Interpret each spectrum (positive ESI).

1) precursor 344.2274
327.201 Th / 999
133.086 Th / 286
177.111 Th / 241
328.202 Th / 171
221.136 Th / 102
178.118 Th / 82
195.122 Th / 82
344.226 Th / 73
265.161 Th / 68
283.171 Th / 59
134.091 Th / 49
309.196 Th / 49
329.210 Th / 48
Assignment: Likely heptaethylene glycol, OCCOCCOCCOCCOCCOCCOCCO (C14H30O8, [M+NH4]+). This scan alone may not settle the call. (p = 0.86). tR 2.1 min.
Peak assignments: 344.226 C14H34NO8+ (precursor) | 327.201 C14H31O8+ (NH3 lost) | 195.122 C8H19O5+ | 133.086 C6H13O3+
Ranked candidates for C14H30O8 [M+NH4]+: heptaethylene glycol, OCCOCCOCCOCCOCCOCCOCCO (86%) | other (14%)

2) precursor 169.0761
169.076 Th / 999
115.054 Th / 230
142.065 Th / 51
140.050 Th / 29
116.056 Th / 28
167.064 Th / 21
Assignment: Tentatively Norharman, c1ccc2c(c1)[nH]c1cnccc12 (C11H8N2, [M+H]+). Class: Indoles and derivatives. (p = 0.58). tR 2.6 min.
Peak assignments: 169.076 C11H9N2+ (precursor) | 142.065 C10H8N+ (HCN lost) | 140.050 C10H6N+ (CH3N lost) | 115.054 C9H7+ (C2H2N2 lost)
Ranked candidates for C11H8N2 [M+H]+: Norharman, c1ccc2c(c1)[nH]c1cnccc12 (58%) | 5-Carboline, c1ccc2c(c1)[nH]c1ccncc12 (5%) | other (37%)

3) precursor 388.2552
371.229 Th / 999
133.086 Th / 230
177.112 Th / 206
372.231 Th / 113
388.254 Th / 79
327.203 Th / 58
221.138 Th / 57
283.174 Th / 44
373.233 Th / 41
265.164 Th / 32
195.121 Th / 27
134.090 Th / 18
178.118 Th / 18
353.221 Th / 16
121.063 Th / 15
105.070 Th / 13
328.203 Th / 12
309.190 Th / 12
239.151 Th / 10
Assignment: Likely Octaethylene glycol, OCCOCCOCCOCCOCCOCCOCCOCCO (C16H34O9, [M+NH4]+). (p = 0.89). tR 2.6 min.
Peak assignments: 388.254 C16H38NO9+ (precursor) | 371.229 C16H35O9+ (NH3 lost) | 283.174 C12H27O7+ | 177.112 C8H17O4+ | 133.086 C6H13O3+
Ranked candidates for C16H34O9 [M+NH4]+: Octaethylene glycol, OCCOCCOCCOCCOCCOCCOCCOCCO (89%) | other (11%)

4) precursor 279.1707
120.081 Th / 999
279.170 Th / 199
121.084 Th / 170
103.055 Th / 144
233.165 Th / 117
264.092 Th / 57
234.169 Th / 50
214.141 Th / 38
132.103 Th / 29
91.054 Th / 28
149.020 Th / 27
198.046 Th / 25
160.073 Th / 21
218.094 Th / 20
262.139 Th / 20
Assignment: [M+H]+ of C15H22N2O3; a weak lead is 2-[[(2S)-2-amino-3-phenylpropanoyl]amino]hexanoic acid, CCCCC(NC(=O)C(N)Cc1ccccc1)C(=O)O or something close to it. (p = 0.52). tR 2.6 min.
Peak assignments: 279.170 C15H23N2O3+ (precursor) | 233.165 C14H21N2O+ (CH2O2 lost) | 120.081 C8H10N+ | 103.055 C8H7+

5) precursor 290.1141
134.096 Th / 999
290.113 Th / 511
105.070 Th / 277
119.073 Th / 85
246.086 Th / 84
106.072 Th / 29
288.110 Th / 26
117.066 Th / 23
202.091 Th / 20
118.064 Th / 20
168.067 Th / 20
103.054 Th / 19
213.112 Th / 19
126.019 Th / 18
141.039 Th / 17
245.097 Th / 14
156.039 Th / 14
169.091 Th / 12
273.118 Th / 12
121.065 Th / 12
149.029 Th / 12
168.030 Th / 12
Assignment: Tentative formulas, best first: C14H16N3O4+ (score 0.74, explains 69%). The first would be C14H15N3O4 as [M+H]+. Under C14H16N3O4+: main product ions: 246.086 C12H12N3O3+, 134.096 C9H12N+, 105.070 C8H9+. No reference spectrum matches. tR 2.6 min.

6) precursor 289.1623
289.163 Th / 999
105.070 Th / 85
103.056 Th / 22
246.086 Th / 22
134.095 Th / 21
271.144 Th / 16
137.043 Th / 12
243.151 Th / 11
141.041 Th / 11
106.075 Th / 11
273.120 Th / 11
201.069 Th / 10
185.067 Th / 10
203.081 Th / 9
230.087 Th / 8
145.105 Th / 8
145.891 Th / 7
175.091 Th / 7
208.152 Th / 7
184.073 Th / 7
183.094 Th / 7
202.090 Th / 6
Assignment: Low-mass fragments fit 105.070 C8H9+. No formula scored well. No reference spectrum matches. tR 2.7 min.

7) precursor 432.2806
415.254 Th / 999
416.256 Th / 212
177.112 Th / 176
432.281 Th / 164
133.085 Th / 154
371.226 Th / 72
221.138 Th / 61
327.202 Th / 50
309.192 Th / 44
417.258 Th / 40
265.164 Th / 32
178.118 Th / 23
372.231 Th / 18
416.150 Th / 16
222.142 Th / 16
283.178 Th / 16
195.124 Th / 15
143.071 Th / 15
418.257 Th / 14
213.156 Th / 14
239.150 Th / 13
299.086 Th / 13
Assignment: Likely Nonaethylene glycol, OCCOCCOCCOCCOCCOCCOCCOCCOCCO (C18H38O10, [M+NH4]+). (p = 0.85). tR 2.7 min.
Peak assignments: 432.281 C18H42NO10+ (precursor) | 415.254 C18H39O10+ (NH3 lost) | 371.226 C16H35O9+ (C2H7NO lost) | 327.202 C14H31O8+ | 221.138 C10H21O5+ | 177.112 C8H17O4+ | 133.085 C6H13O3+
Ranked candidates for C18H38O10 [M+NH4]+: Nonaethylene glycol, OCCOCCOCCOCCOCCOCCOCCOCCOCCO (85%) | other (15%)

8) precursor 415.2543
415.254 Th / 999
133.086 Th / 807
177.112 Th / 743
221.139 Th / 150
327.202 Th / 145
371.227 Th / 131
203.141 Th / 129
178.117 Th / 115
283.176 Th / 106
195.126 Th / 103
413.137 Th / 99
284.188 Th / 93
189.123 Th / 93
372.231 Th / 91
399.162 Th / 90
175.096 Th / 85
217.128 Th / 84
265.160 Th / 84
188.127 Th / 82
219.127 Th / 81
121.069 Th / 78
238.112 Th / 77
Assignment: Likely Nonaethylene glycol, OCCOCCOCCOCCOCCOCCOCCOCCOCCO (C18H38O10, [M+H]+). (p = 0.83). tR 2.7 min.
Peak assignments: 415.254 C18H39O10+ (precursor) | 371.227 C16H35O9+ (C2H4O lost) | 327.202 C14H31O8+ (C4H8O2 lost) | 283.176 C12H27O7+ | 221.139 C10H21O5+ | 177.112 C8H17O4+ | 175.096 C8H15O4+ | 133.086 C6H13O3+
Ranked candidates for C18H38O10 [M+H]+: Nonaethylene glycol, OCCOCCOCCOCCOCCOCCOCCOCCOCCO (83%) | OCCOCCOCCOCC(COCCO)COCCOCCOCCO (4%) | COCOCOCCCOCOCCCOCOCCCOCCOCCO (3%) | other (10%)

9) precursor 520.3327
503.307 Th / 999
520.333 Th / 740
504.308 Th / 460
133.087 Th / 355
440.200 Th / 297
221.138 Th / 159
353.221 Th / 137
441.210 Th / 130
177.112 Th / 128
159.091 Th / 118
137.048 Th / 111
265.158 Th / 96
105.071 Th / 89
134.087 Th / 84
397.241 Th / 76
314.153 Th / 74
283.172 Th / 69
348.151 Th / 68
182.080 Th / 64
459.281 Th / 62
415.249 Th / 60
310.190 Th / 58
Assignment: The ion is C22H50NO12+. This scan alone may not settle the call. tR 2.7 min.

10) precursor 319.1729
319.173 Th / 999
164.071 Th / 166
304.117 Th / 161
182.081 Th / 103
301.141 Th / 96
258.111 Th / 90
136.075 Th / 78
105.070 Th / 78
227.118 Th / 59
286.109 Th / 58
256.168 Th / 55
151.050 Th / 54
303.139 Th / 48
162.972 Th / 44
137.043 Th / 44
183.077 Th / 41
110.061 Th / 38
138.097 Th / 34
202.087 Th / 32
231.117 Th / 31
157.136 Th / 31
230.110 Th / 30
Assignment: Low-mass fragments fit 105.070 C8H9+. No formula scored well. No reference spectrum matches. tR 2.7 min.

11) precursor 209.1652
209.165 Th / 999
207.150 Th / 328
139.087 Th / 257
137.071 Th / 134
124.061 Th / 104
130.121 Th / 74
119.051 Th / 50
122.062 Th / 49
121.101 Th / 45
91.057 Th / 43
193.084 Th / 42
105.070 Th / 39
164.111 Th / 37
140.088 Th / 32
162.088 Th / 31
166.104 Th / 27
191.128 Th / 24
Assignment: The ion is C12H21N2O+. This scan alone may not settle the call. tR 2.8 min.

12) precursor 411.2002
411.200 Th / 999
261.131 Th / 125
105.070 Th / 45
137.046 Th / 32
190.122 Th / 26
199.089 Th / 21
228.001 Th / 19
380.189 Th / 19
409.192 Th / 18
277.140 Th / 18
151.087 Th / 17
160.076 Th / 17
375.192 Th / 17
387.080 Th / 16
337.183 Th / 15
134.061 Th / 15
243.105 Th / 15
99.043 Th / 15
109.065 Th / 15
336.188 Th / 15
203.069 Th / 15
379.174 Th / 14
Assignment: Losses from the precursor: CH4O to 379.174. Low-mass fragments fit 105.070 C8H9+. No formula scored well. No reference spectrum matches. tR 2.8 min.

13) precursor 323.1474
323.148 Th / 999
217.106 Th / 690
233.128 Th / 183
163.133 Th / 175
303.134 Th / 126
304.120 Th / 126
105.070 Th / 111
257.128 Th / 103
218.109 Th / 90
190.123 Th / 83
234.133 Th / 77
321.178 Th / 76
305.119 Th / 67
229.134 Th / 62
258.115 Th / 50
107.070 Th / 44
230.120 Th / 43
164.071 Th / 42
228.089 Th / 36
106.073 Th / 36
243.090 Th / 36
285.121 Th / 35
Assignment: Best ion formula, uncertain: C17H23O6+. This spectrum alone may not be enough to confirm it. tR 2.8 min.

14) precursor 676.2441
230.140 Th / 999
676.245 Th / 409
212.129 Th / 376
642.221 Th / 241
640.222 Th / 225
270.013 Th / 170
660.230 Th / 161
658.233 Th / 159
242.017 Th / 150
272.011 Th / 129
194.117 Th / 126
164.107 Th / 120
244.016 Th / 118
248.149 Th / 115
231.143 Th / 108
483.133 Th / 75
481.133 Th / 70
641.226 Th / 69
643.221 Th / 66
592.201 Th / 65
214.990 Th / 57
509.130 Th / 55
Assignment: Losses from the precursor: H2O to 658.233, 2 H2O to 640.222. No formula scored well. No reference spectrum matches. tR 2.8 min.

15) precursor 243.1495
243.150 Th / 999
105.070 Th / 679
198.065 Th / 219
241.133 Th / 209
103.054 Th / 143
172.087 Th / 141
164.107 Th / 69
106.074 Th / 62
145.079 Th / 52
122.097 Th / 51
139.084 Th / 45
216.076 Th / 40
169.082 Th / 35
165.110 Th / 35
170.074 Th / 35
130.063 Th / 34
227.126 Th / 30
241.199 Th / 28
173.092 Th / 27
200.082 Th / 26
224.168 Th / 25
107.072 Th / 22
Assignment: Likely formula C15H18N2O ([M+H]+, ion C15H19N2O+). This scan alone may not settle the call. (p = 0.80). tR 2.8 min.
Peak assignments: 243.150 C15H19N2O+ (precursor) | 164.107 C10H14NO+ (C5H5N lost) | 122.097 C8H12N+ | 105.070 C8H9+ | 103.054 C8H7+

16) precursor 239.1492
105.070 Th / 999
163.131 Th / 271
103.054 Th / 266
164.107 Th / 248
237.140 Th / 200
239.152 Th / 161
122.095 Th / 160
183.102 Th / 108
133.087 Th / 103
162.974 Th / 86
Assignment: Tentative formulas, best first: C10H23O6+ (score 0.29, explains 43%). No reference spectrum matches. tR 2.8 min.

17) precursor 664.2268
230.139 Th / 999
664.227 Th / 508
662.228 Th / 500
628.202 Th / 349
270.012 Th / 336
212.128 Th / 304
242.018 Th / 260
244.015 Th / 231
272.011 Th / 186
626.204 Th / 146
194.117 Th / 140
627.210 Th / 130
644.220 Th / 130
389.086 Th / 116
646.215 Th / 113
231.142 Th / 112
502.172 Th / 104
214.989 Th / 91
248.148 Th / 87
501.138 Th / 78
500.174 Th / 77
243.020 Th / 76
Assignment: Losses from the precursor: H2O to 646.215, HF to 644.220, 2 H2O to 628.202, C6H10O5 to 502.172. No formula scored well. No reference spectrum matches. tR 2.8 min.

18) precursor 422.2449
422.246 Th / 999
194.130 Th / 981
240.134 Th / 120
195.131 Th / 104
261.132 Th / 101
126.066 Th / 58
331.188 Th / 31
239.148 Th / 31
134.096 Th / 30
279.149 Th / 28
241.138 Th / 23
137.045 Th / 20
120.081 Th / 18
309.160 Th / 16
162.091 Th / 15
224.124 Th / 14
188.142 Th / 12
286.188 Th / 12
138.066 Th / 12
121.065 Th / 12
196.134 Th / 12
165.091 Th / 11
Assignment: Best ion formula, uncertain: C25H32N3O3+. Another ion of the same compound would help confirm this. (p = 0.59). tR 2.9 min.
Peak assignments: 422.246 C25H32N3O3+ (precursor) | 240.134 C11H18N3O3+ | 194.130 C10H16N3O+ | 126.066 C5H8N3O+

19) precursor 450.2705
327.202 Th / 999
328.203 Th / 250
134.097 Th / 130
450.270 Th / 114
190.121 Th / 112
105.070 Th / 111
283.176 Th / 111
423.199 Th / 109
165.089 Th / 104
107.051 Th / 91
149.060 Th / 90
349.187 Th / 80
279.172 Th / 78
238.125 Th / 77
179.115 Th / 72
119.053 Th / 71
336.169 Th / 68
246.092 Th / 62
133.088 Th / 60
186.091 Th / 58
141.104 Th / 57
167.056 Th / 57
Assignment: Low-mass fragments fit 134.097 C9H12N+, 105.070 C8H9+. No formula scored well. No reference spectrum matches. tR 2.9 min.

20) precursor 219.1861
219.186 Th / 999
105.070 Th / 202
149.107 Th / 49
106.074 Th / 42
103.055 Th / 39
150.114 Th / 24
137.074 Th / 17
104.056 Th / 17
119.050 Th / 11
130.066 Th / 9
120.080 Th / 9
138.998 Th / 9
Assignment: Likely formula C14H22N2 ([M+H]+, ion C14H23N2+). Class: Benzene and substituted derivatives. (p = 0.88). tR 2.9 min.
Peak assignments: 219.186 C14H23N2+ (precursor) | 149.107 C9H13N2+ (C5H10 lost) | 120.080 C8H10N+ (C6H13N lost) | 105.070 C8H9+ | 103.055 C8H7+

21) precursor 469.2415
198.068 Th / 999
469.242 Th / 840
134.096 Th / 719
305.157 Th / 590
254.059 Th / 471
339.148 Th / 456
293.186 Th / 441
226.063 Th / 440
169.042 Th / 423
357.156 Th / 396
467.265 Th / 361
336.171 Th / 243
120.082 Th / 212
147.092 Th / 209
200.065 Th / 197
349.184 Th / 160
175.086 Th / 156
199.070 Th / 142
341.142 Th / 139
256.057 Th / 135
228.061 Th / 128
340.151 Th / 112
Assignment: Low-mass fragments fit 134.096 C9H12N+, 120.082 C8H10N+. No formula scored well. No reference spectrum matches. tR 2.9 min.

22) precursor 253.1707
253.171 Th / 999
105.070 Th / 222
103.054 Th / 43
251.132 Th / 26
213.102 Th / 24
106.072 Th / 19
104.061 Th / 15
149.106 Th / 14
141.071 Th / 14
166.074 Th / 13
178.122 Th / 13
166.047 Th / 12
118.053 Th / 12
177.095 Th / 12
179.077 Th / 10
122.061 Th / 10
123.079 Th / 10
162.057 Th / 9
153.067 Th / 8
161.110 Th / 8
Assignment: Likely formula C17H20N2 ([M+H]+, ion C17H21N2+). This scan alone may not settle the call. (p = 0.84). tR 2.9 min.
Peak assignments: 253.171 C17H21N2+ (precursor) | 149.106 C9H13N2+ | 141.071 C11H9+ | 105.070 C8H9+ | 103.054 C8H7+

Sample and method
Organism or sample type: Cyanobacteria
Instrument: maXis
Title: Cyanobacteria Plate 32 33 34
Keywords: cyanobacterial extracts
MassIVE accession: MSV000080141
